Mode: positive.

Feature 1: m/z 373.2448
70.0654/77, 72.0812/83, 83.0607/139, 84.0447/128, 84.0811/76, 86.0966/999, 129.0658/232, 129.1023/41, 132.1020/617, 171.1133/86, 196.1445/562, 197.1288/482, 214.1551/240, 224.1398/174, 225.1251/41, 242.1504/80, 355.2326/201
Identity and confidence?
[M+H]+ of C17H32N4O5; a weak lead is Gln-Leu-Ile, CCC(C)C(NC(=O)C(CC(C)C)NC(=O)C(N)CCC(N)=O)C(=O)O or something close to it. (p = 0.52). Elutes at 2.6 min.
Chance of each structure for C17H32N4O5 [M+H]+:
8% Gln-Ile-Leu, CCC(C)C(NC(=O)C(N)CCC(N)=O)C(=O)NC(CC(C)C)C(=O)O
5% Gln-Leu-Ile, CCC(C)C(NC(=O)C(CC(C)C)NC(=O)C(N)CCC(N)=O)C(=O)O
5% Gln-Leu-Leu, CC(C)CC(NC(=O)C(CC(C)C)NC(=O)C(N)CCC(N)=O)C(=O)O
82% not listed

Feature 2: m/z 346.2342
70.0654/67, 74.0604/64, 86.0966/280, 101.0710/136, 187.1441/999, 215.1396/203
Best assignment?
[M+H]+ of C16H31N3O5; a weak lead is Thr-Leu-Ile, CCC(C)C(NC(=O)C(CC(C)C)NC(=O)C(N)C(C)O)C(=O)O or something close to it. Class: Polypeptides. (p = 0.52). Elutes at 2.6 min.
Chance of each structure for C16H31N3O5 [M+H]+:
13% Thr-Ile-Ile, CCC(C)C(NC(=O)C(NC(=O)C(N)C(C)O)C(C)CC)C(=O)O
7% Thr-Ile-Leu, CCC(C)C(NC(=O)C(N)C(C)O)C(=O)NC(CC(C)C)C(=O)O
5% Thr-Leu-Ile, CCC(C)C(NC(=O)C(CC(C)C)NC(=O)C(N)C(C)O)C(=O)O
75% not listed

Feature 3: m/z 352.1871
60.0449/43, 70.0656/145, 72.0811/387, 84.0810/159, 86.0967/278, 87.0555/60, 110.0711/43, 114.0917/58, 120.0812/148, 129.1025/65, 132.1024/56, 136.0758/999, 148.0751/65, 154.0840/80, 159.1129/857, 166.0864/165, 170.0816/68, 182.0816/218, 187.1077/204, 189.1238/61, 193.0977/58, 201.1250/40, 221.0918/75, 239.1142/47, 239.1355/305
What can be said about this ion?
[M+H]+ of C17H25N3O5; a weak lead is Val-Ser-Phe, CC(C)C(N)C(=O)NC(CO)C(=O)NC(Cc1ccccc1)C(=O)O or something close to it. Class: Polypeptides. (p = 0.67). Elutes at 2.5 min.
Chance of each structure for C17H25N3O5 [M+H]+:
67% Val-Ser-Phe, CC(C)C(N)C(=O)NC(CO)C(=O)NC(Cc1ccccc1)C(=O)O
4% Ser-Val-Phe, CC(C)C(NC(=O)C(N)CO)C(=O)NC(Cc1ccccc1)C(=O)O
29% not listed

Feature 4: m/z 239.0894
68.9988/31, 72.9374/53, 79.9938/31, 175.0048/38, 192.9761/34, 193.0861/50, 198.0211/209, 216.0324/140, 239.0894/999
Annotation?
Tentative composition C10H16NaO5+. Another ion of the same compound would help confirm this. Elutes at 2.6 min.

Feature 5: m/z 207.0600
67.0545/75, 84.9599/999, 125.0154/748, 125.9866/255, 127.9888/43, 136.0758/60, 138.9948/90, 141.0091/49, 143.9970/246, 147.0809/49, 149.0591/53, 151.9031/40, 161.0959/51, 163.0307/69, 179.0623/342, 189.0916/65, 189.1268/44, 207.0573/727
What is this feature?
Likely calcium adduct ion: CaC6H17NO2S+. (p = 0.65). Elutes at 2.5 min.

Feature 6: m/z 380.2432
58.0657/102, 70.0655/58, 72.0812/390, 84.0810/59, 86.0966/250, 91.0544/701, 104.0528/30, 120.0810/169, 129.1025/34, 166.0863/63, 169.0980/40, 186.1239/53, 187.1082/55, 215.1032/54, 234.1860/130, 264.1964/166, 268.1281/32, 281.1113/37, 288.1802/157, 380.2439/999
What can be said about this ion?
Tentative composition C21H34NO5+. This scan alone may not settle the call. (p = 0.73). Elutes at 2.5 min.

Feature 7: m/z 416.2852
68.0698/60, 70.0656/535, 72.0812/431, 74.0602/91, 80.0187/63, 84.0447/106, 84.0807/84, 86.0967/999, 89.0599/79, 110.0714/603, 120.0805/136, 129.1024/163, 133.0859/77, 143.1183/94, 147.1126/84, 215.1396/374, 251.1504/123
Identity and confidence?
Tentative composition C18H42NO9+. Class: Organooxygen compounds. This scan alone may not settle the call. (p = 0.82). Elutes at 2.5 min.

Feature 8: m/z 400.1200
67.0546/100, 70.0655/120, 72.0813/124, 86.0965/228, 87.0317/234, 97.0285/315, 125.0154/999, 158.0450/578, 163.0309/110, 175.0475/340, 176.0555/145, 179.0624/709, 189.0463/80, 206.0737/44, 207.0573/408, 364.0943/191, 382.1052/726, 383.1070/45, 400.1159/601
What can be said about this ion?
Fragments with one fitting formula: 97.0285 C5H5O2+, 86.0965 C5H12N+, 72.0813 C4H10N+, 70.0655 C4H8N+, 67.0546 C5H7+. Commonly read as 86.0965 (leucine or isoleucine immonium), though other structures fit. Elutes at 2.6 min.

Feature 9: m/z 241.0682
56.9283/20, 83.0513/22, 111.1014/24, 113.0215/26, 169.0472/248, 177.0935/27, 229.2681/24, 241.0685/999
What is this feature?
Tentative composition C9H14NaO6+. This scan alone may not settle the call. (p = 0.84). Elutes at 2.5 min.
Chance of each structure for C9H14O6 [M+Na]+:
13% triacetin, CC(=O)OCC(COC(C)=O)OC(C)=O
87% not listed

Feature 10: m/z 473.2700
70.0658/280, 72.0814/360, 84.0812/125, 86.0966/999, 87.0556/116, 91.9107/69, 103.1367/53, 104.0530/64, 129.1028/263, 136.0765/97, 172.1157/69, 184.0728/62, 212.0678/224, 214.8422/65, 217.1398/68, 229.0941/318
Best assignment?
Tentative composition C20H37N6O7+. (p = 0.86). Elutes at 2.6 min.

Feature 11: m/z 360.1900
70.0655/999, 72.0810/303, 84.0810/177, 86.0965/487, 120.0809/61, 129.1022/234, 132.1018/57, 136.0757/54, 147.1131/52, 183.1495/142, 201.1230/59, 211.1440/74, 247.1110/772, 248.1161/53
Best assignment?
Candidate ion formulas, none certain: C19H26N3O4+ (94% of fragment height). Fragments with one fitting formula: 147.1131 C6H15N2O2+, 136.0757 C8H10NO+, 129.1022 C6H13N2O+, 120.0809 C8H10N+, 86.0965 C5H12N+, 84.0810 C5H10N+, 72.0810 C4H10N+, 70.0655 C4H8N+. Commonly read as 86.0965 (leucine or isoleucine immonium), 84.0810 (lysine or pipecolate immonium), 70.0655 (proline immonium), though other structures fit. Elutes at 2.5 min.

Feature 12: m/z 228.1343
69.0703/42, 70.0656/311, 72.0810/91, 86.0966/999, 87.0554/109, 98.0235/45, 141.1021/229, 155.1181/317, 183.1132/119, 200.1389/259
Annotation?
Tentative composition C10H18N3O3+. This spectrum alone may not be enough to confirm it. (p = 0.83). Elutes at 2.6 min.

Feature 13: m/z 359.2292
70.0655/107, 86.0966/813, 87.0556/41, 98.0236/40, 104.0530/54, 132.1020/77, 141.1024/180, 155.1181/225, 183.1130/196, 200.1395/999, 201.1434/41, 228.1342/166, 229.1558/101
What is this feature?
Fragment formulas: 200.1395 C9H18N3O2+, 183.1130 C9H15N2O2+, 155.1181 C8H15N2O+, 86.0966 C5H12N+. [M+H]+ of C16H30N4O5; a weak lead is Asn-Leu-Ile, CCC(C)C(NC(=O)C(CC(C)C)NC(=O)C(N)CC(N)=O)C(=O)O or something close to it. Class: Polypeptides. (p = 0.52). Elutes at 2.6 min.

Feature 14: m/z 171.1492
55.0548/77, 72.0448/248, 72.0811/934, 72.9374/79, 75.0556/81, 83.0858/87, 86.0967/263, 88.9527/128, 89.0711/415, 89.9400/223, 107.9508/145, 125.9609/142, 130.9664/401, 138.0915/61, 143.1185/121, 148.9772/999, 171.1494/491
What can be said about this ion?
Tentative composition C9H19N2O+. Elutes at 2.5 min.

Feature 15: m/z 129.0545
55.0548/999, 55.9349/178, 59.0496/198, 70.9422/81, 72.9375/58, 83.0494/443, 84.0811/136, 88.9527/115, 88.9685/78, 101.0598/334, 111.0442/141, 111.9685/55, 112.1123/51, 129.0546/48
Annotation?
Mass differences fit H2O to 111.0442, CO to 101.0598, CH2O2 to 83.0494, C2H2O3 to 55.0548. Fragments with one fitting formula: 111.0442 C6H7O2+, 101.0598 C5H9O2+, 83.0494 C5H7O+, 59.0496 C3H7O+, 55.0548 C4H7+. Elutes at 2.5 min.

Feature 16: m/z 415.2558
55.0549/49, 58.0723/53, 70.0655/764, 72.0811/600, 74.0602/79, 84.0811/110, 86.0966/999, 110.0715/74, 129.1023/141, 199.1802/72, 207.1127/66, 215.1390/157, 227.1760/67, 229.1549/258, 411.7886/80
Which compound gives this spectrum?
Main product ions: 86.0966 C5H12N+, 72.0811 C4H10N+, 70.0655 C4H8N+. Likely formula C19H34N4O6 ([M+H]+, ion C19H35N4O6+). (p = 0.90). Elutes at 2.5 min.
Chance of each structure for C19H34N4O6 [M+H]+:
11% CCC(C)C(NC(=O)C1CCCN1C(=O)C(NC(=O)C(N)CO)C(C)C)C(=O)O
89% not listed

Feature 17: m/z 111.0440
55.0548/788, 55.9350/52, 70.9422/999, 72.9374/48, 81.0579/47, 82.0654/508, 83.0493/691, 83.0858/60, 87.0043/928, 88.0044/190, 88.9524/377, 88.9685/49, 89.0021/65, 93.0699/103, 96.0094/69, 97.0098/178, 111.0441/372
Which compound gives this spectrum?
The ion is C6H7O2+. This scan alone may not settle the call. Much of the strong signal is not assigned to this ion. Elutes at 2.6 min.

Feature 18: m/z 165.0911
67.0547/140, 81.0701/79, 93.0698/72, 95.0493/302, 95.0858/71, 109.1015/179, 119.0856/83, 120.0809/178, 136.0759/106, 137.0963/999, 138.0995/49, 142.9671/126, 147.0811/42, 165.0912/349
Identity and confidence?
Candidate ion formulas, none certain: C10H13O2+ (74% of fragment height). Assuming C10H13O2+: fragment formulas: 137.0963 C9H13O+, 119.0856 C9H11+, 109.1015 C8H13+, 95.0493 C6H7O+, 81.0701 C6H9+, 67.0547 C5H7+. Mass differences fit CO to 137.0963. Elutes at 2.6 min.

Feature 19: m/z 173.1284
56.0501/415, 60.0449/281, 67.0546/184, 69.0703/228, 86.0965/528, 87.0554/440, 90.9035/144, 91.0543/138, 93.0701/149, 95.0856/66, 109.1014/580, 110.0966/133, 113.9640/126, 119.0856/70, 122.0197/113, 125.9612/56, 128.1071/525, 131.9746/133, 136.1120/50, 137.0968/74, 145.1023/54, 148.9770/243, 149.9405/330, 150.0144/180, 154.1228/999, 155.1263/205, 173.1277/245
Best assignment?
The ion is C8H17N2O2+. Elutes at 2.6 min.

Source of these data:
Species: Rattus norvegicus
Acquired on: Q Exactive
Preparation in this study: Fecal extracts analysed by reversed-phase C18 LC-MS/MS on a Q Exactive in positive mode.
Treatment: control diet
Setting: chronic disruption of rhythms
Material: feces
Data set: ONR Primary - Rat - fecal
